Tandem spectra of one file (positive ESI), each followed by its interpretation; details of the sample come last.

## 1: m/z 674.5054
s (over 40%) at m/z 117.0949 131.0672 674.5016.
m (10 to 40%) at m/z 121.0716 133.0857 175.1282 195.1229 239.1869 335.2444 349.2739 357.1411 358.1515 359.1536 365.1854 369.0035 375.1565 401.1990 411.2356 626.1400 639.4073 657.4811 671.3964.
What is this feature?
Composition C33H72NO12+; not identified further. This scan alone may not settle the call. Elutes at 321 s.

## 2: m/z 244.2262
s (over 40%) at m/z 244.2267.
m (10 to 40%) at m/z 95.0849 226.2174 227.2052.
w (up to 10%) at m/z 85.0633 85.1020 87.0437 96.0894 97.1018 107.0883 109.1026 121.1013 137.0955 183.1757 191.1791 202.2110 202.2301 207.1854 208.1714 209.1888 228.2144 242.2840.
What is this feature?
Ion formula probably C14H30NO2+. Elutes at 322 s.

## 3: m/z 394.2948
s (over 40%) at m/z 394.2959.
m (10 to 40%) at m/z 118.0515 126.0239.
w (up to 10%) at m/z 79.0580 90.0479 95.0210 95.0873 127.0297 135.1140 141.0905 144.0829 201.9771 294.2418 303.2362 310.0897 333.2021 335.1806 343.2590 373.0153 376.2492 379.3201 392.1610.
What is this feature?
Ion formula probably C23H40NO4+. This scan alone may not settle the call. Elutes at 323 s.

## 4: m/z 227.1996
s (over 40%) at m/z 191.1796 [C14H23+ (loss of 2 H2O)] 209.1901 [C14H25O+ (loss of H2O)].
m (10 to 40%) at m/z 81.0712 83.0858 [C6H11+] 85.1003 [C6H13+] 95.0864 97.0640 [C6H9O+] 97.1017 [C7H13+] 107.0840 109.1019 111.1157 [C8H15+] 121.1003 [C9H13+] 125.0961 [C8H13O+] 125.1306 135.1174 139.1103 [C9H15O+ (loss of C5H12O)] 149.1295 153.1256 167.1391 192.1807 210.1898 227.1993 [precursor].
Best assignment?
[M+H]+ of C14H26O2; a weak lead is delta-Tetradecalactone, CCCCCCCCCC1CCCC(=O)O1 or something close to it. Elutes at 323 s.
Structure candidates for C14H26O2 [M+H]+, most likely first: delta-Tetradecalactone, CCCCCCCCCC1CCCC(=O)O1, p=0.36 | gamma-Tetradecalactone, CCCCCCCCCCC1CCC(=O)O1, p=0.07 | 8-heptyloxocan-2-one, CCCCCCCC1CCCCCC(=O)O1, p=0.04 | not listed, p=0.53

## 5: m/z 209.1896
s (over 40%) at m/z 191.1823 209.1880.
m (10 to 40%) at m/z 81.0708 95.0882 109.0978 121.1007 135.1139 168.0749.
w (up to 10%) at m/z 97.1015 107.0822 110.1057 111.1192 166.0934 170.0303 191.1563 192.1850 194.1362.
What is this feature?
Composition C14H25O+; not identified further. This scan alone may not settle the call. Elutes at 323 s.

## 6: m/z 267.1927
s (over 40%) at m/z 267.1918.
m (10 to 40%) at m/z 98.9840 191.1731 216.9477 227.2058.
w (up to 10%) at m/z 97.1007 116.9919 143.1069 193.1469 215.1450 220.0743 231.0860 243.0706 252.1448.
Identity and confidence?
Small ions: 143.1069 C8H15O2+, 97.1007 C7H13+. No confident formula. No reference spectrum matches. Elutes at 323 s.

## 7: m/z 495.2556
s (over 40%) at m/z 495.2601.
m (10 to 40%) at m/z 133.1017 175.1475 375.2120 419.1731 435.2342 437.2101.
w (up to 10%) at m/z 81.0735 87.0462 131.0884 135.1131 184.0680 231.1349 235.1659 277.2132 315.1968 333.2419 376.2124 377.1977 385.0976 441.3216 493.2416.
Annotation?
Losses from the precursor: C2H4O2 to 435.2342. Small ions: 133.1017 C10H13+. No confident formula. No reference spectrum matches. Elutes at 325 s.

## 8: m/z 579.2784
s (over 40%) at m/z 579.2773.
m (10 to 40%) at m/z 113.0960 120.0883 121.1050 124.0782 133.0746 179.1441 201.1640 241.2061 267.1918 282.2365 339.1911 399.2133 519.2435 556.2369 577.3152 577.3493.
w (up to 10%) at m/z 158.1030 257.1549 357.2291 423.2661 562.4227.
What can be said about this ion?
Ion formula probably C28H44NaO11+. This scan alone may not settle the call. Elutes at 325 s.

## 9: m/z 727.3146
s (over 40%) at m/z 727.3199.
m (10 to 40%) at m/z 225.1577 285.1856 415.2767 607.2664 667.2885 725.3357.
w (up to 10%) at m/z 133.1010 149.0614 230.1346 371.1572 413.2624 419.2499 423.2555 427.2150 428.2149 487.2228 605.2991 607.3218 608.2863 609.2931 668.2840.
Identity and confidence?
Losses from the precursor: C2H4O2 to 667.2885. Small ions: 133.1010 C10H13+. No confident formula. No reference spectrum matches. Elutes at 328 s.

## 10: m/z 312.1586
s (over 40%) at m/z 141.0710 169.0643 [C12H9O+] 199.0749 [C13H11O2+] 227.0687 [C14H11O3+ (loss of C5H11N)] 312.1572 [precursor].
m (10 to 40%) at m/z 91.0548 [C7H7+] 112.0755 [C6H10NO+] 149.0606.
w (up to 10%) at m/z 83.0518 85.1025 95.0383 105.0700 [C8H9+] 109.1082 115.0571 123.1188 125.0904 128.0612 131.0508 171.0052 197.0598 [C13H9O2+] 228.0689 250.2453.
Best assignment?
[M+H]+ of C19H21NO3; best candidate, uncertain: Piperettine, O=C(C=CC=CC=Cc1ccc2c(c1)OCO2)N1CCCCC1. Class: Benzodioxoles. Elutes at 329 s.
Structure candidates for C19H21NO3 [M+H]+, most likely first: Piperettine, O=C(C=CC=CC=Cc1ccc2c(c1)OCO2)N1CCCCC1, p=0.68 | not listed, p=0.32

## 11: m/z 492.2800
s (over 40%) at m/z 175.1471 [C13H19+] 415.2291 [C21H35O8+ (loss of C2H7NO2)].
m (10 to 40%) at m/z 119.0861 [C9H11+] 133.1008 [C10H13+] 176.1466 355.2071 416.2369 [C21H36O8+•] 435.2235 442.1932.
w (up to 10%) at m/z 91.0547 [C7H7+] 95.0851 [C7H11+] 107.0855 [C8H11+] 135.1154 [C10H15+] 165.0591 179.0830 189.1579 233.1892 [C16H25O+] 353.2295 [C20H33O5+] 375.2174 [C22H31O5+] 377.1953 [C21H29O6+] 421.1762 443.2023.
Annotation?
Likely formula C23H38O10 ([M+NH4]+, ion C23H42NO10+). Class: Carboxylic acids and derivatives. Elutes at 330 s.
Structure candidates for C23H38O10 [M+NH4]+, most likely first: (4,6,7,9-tetraacetyloxy-5-propyldecan-2-yl) acetate, CCCC(C(CC(C)OC(C)=O)OC(C)=O)C(OC(C)=O)C(CC(C)OC(C)=O)OC(C)=O, p=0.09 | CCCC(CC(CC(CC(CC(C)OC(C)=O)OC(C)=O)OC(C)=O)OC(C)=O)OC(C)=O (in silico), p=0.05 | not listed, p=0.86

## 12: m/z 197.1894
s (over 40%) at m/z 197.1895 [precursor].
m (10 to 40%) at m/z 85.0652 [C5H9O+] 141.1266 [C9H17O+ (loss of C4H8)].
w (up to 10%) at m/z 83.0917 113.9410 119.0848 123.1154 [C9H15+ (loss of C4H10O)] 137.0547 174.9649.
What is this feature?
Ion formula probably C13H25O+. Elutes at 330 s.
Structure candidates for C13H24O [M+H]+, most likely first: Tridec-12-en-2-one, C=CCCCCCCCCCC(C)=O, p=0.14 | 3E-Tridecen-2-one, CCCCCCCCCC=CC(C)=O, p=0.06 | 3-butyl-4-propan-2-ylcyclohexan-1-one, CCCCC1CC(=O)CCC1C(C)C, p=0.05 | not listed, p=0.75

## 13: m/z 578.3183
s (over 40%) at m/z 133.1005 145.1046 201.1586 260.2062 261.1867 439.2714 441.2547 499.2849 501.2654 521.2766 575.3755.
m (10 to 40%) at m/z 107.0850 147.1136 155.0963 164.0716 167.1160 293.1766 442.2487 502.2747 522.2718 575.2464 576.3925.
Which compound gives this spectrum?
Ion formula probably C27H48NO12+. This scan alone may not settle the call. Much of the strong signal is not assigned to this ion. Elutes at 331 s.

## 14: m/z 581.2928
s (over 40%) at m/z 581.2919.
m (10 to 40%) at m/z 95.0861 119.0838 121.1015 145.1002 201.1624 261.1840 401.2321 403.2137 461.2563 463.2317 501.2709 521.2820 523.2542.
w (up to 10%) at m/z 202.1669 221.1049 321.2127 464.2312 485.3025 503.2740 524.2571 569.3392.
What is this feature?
Ion formula probably C28H46NaO11+. This scan alone may not settle the call. Elutes at 333 s.

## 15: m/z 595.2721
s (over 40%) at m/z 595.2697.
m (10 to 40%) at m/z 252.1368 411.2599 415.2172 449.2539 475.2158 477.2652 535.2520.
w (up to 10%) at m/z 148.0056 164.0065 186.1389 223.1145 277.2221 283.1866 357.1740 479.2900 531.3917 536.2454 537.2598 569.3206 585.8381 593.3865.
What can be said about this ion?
Ion formula probably C28H44NaO12+. This scan alone may not settle the call. Elutes at 333 s.

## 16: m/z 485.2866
s (over 40%) at m/z 313.2737 [C19H37O3+].
m (10 to 40%) at m/z 314.2767 449.2685.
w (up to 10%) at m/z 98.9827 155.0102 229.0488 247.0524 258.9982 313.1967 314.2131 315.2759 393.2420 402.1691 419.1759 420.1817 437.1817 450.2719 451.3029 467.2819 483.2961.
Best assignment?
Tentatively the lipid LPG 16:0 (C22H45O9P, [M+H]+). This scan alone may not settle the call. Elutes at 334 s.

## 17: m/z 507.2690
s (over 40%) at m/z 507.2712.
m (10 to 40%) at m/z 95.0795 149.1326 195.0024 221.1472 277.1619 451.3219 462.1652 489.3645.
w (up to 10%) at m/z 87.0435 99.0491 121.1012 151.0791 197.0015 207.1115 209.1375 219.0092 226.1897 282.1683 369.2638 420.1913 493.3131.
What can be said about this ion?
Ion formula probably C22H45NaO9P+. Another ion of the same compound would help confirm this. Elutes at 334 s.

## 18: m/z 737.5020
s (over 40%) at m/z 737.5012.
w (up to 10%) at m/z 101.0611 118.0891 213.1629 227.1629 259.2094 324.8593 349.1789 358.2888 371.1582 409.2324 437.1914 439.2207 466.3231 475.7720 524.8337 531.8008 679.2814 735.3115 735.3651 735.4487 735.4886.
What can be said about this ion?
Ion formula probably C36H74NaO13+. Another ion of the same compound would help confirm this. Elutes at 335 s.

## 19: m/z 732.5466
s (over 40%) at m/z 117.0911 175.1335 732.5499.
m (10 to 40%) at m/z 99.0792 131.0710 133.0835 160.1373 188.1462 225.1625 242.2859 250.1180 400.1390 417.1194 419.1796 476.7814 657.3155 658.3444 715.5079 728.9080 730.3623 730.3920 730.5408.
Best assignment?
Small ions: 117.0911 C6H13O2+. No confident formula. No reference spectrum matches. Elutes at 335 s.

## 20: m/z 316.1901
s (over 40%) at m/z 135.0438 [C8H7O2+] 316.1906 [precursor].
m (10 to 40%) at m/z 194.1555.
w (up to 10%) at m/z 86.0955 [C5H12N+] 112.0759 [C6H10NO+] 127.1121 [C8H15O+] 137.0909 147.0606 151.1178 159.0802 [C11H11O+] 161.0905 171.1152 [C13H15+] 175.0810 176.0768 187.0828 195.1488 210.1435 218.1915 241.1904 286.1590 299.2372 314.2406.
What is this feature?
[M+H]+ of C19H25NO3; a weak lead is piperettine, O=C(CCCCC=Cc1ccc2c(c1)OCO2)N1CCCCC1 or something close to it. Elutes at 336 s.
Structure candidates for C19H25NO3 [M+H]+, most likely first: piperettine, O=C(CCCCC=Cc1ccc2c(c1)OCO2)N1CCCCC1, p=0.21 | not listed, p=0.79

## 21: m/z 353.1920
s (over 40%) at m/z 353.1934 [precursor].
m (10 to 40%) at m/z 293.1717 [C15H26NaO4+ (loss of C2H4O2)].
w (up to 10%) at m/z 76.0406 82.0752 83.0111 95.0504 95.0874 147.1130 151.1469 [C11H19+] 169.1603 211.1524 213.1597 233.1511 [C13H22NaO2+] 271.1345 291.2038 294.1764 307.9953 324.7150 332.2659 335.2597 337.2740 351.2122.
Identity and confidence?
Ion formula probably C17H30NaO6+. This scan alone may not settle the call. Elutes at 336 s.

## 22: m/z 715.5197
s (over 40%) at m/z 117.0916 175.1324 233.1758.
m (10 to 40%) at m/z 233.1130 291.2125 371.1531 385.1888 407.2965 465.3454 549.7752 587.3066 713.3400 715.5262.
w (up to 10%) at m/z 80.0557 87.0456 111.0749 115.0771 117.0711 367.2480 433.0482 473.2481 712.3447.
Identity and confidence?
Ion formula probably C36H75O13+. This scan alone may not settle the call. Elutes at 337 s.

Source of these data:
Organism or sample type: Homo sapiens
MS platform: maXis
Study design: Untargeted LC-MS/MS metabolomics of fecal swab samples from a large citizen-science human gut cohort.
Material: feces
Extract: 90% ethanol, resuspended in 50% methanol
Clinical group: unhealthy (not otherwise specified)
Dataset: AmericanGut3K dataset
Tags: Fecal
